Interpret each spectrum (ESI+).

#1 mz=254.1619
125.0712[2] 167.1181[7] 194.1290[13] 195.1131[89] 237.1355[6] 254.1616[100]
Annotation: Tentatively Verpacamide A, NC(N)=NCCCC1NC(=O)C2CCCN2C1=O or a related isomer (C11H19N5O2, [M+H]+). Class: Carboxylic acids and derivatives. Retention time: 31 s.
Chance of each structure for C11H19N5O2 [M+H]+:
- Verpacamide A, NC(N)=NCCCC1NC(=O)C2CCCN2C1=O, p=60%
- not listed, p=40%
Peak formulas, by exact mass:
- 254.1616 C11H20N5O2+ precursor
- 237.1355 C11H17N4O2+ loss of NH3
- 195.1131 C10H15N2O2+ loss of CH5N3
- 194.1290 C10H16N3O+ loss of CH4N2O
- 167.1181 C9H15N2O+ loss of C2H5N3O

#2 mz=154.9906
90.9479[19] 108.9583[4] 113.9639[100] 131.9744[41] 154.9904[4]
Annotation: Reads as inorganic or metal-containing ion. Retention time: 32 s.

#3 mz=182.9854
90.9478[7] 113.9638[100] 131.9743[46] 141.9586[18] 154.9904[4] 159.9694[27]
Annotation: Reads as inorganic or metal-containing ion. Retention time: 104 s.

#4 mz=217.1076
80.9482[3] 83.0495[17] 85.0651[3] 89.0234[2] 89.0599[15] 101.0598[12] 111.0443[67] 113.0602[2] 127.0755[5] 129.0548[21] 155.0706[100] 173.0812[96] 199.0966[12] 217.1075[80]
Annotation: Tentatively Lactone G (AA-DEG), O=C1CCCCC(=O)OCCOCCO1 (C10H16O5, [M+H]+). Retention time: 139 s.
Chance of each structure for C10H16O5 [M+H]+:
- Lactone G (AA-DEG), O=C1CCCCC(=O)OCCOCCO1, p=62%
- not listed, p=38%
Peak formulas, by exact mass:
- 217.1075 C10H17O5+ precursor
- 199.0966 C10H15O4+ loss of H2O
- 173.0812 C8H13O4+ loss of C2H4O
- 155.0706 C8H11O3+ loss of C2H6O2
- 129.0548 C6H9O3+ loss of C4H8O2
- 127.0755 C7H11O2+ loss of C3H6O3
- 111.0443 C6H7O2+
- 101.0598 C5H9O2+
- 89.0599 C4H9O2+
- 83.0495 C5H7O+

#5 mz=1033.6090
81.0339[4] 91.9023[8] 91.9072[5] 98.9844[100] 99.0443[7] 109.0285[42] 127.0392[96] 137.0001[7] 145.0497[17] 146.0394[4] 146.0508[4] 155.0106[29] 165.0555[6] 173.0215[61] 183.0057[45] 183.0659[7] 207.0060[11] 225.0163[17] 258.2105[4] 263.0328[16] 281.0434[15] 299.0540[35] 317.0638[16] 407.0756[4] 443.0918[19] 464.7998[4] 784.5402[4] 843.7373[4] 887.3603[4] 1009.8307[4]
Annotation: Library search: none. No formula scored well. Small ions: 127.0392 C6H7O3+, 109.0285 C6H5O2+, 99.0443 C5H7O2+. Retention time: 313 s.

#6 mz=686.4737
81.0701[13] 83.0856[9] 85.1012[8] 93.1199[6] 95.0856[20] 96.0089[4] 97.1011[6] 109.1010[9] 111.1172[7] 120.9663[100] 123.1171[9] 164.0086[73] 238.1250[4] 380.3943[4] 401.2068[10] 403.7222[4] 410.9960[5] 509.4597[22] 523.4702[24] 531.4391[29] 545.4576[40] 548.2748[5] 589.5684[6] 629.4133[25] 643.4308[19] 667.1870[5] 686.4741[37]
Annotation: Ion formula C35H70NNaO8P+; adduct and structure open. Class: Glycerophospholipids. Retention time: 320 s.
Peak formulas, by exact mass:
- 686.4741 C35H70NNaO8P+ precursor
- 643.4308 C33H65NaO8P+ loss of C2H5N
- 629.4133 C32H63NaO8P+ loss of C3H7N
- 401.2068 C18H35NaO6P+
- 164.0086 C2H8NNaO4P+
- 123.1171 C9H15+
- 111.1172 C8H15+
- 109.1010 C8H13+
- 97.1011 C7H13+
- 95.0856 C7H11+
- 85.1012 C6H13+
- 83.0856 C6H11+
- 81.0701 C6H9+

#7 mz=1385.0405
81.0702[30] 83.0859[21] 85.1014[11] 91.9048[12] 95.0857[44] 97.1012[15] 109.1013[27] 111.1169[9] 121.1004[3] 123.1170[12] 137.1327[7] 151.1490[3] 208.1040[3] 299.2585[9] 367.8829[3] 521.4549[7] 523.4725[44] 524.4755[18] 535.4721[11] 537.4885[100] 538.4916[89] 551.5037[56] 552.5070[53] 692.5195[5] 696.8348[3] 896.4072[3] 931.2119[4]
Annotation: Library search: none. No formula scored well. Small ions: 137.1327 C10H17+, 123.1170 C9H15+, 111.1169 C8H15+, 109.1013 C8H13+, 97.1012 C7H13+, 95.0857 C7H11+, 85.1014 C6H13+, 83.0859 C6H11+, 81.0702 C6H9+. Retention time: 334 s.

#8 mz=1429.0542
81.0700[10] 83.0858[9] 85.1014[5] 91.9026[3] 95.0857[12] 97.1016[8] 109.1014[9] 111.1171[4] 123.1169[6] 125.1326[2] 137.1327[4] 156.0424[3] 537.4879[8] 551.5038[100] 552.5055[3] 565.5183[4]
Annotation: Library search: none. No formula scored well. Small ions: 123.1169 C9H15+, 109.1014 C8H13+, 97.1016 C7H13+, 95.0857 C7H11+, 83.0858 C6H11+, 81.0700 C6H9+. Retention time: 337 s.

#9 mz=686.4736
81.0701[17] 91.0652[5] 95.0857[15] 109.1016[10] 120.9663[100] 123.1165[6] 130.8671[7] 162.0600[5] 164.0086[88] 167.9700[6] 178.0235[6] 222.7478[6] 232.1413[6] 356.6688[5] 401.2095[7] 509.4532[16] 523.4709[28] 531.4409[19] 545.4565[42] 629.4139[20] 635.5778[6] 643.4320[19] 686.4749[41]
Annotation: Ion formula C35H70NNaO8P+; adduct and structure open. Class: Glycerophospholipids. Retention time: 437 s.
Peak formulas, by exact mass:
- 686.4749 C35H70NNaO8P+ precursor
- 643.4320 C33H65NaO8P+ loss of C2H5N
- 629.4139 C32H63NaO8P+ loss of C3H7N
- 545.4565 C33H62NaO4+
- 509.4532 C30H62NaO4+
- 178.0235 C3H10NNaO4P+
- 167.9700 C2H3NO6P+
- 164.0086 C2H8NNaO4P+
- 123.1165 C9H15+
- 109.1016 C8H13+
- 95.0857 C7H11+
- 81.0701 C6H9+

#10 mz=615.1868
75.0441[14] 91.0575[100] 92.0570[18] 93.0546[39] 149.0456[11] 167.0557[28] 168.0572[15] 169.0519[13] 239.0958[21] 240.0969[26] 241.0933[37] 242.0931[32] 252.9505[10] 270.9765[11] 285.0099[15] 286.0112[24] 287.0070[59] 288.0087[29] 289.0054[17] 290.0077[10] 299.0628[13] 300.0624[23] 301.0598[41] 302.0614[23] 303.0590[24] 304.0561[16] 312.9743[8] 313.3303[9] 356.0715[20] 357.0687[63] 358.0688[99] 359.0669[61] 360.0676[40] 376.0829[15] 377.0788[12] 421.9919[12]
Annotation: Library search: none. No formula scored well. Small ions: 93.0546 C3H9O3+, 75.0441 C3H7O2+. Retention time: 438 s.

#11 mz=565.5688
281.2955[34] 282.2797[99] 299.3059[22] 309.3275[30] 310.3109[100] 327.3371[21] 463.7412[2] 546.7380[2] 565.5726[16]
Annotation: Tentatively N-[2-(hexadecanoylamino)ethyl]octadecanamide, CCCCCCCCCCCCCCCCCC(=O)NCCNC(=O)CCCCCCCCCCCCCCC or a related isomer (C36H72N2O2, [M+H]+). Class: Fatty Acyls. Retention time: 444 s.
Chance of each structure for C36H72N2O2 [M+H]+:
- N-[2-(hexadecanoylamino)ethyl]octadecanamide, CCCCCCCCCCCCCCCCCC(=O)NCCNC(=O)CCCCCCCCCCCCCCC, p=64%
- not listed, p=36%
Peak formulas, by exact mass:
- 565.5726 C36H73N2O2+ precursor
- 327.3371 C20H43N2O+
- 310.3109 C20H40NO+
- 309.3275 C20H41N2+
- 299.3059 C18H39N2O+
- 282.2797 C18H36NO+
- 281.2955 C18H37N2+

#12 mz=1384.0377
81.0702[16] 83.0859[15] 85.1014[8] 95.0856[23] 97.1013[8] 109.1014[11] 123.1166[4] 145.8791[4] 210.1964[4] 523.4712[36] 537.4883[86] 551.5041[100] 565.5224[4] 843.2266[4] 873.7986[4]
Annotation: Ion formula C74H149N2O16P2+; adduct and structure open. Another ion of the same compound would help confirm this. Much of the strong signal is not assigned to this ion. Retention time: 462 s.

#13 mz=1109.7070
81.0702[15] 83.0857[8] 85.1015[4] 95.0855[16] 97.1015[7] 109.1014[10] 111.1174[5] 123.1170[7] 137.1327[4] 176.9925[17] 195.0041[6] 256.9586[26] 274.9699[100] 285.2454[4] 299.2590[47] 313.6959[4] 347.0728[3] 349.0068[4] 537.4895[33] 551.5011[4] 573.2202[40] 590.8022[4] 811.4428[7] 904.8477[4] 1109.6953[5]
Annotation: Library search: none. No formula scored well. Small ions: 123.1170 C9H15+, 111.1174 C8H15+, 109.1014 C8H13+, 97.1015 C7H13+, 95.0855 C7H11+, 83.0857 C6H11+, 81.0702 C6H9+. Retention time: 463 s.

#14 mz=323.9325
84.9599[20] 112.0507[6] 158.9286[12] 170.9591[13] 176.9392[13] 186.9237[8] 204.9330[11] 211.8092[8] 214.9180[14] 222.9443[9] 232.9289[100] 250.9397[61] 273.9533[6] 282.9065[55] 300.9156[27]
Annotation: Reads as inorganic or metal-containing ion. Retention time: 475 s.

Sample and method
Sample origin: Bacillus subtilis
Mass spectrometer: Q Exactive
Study: Bacillus-Fungus interaction IV
Keywords: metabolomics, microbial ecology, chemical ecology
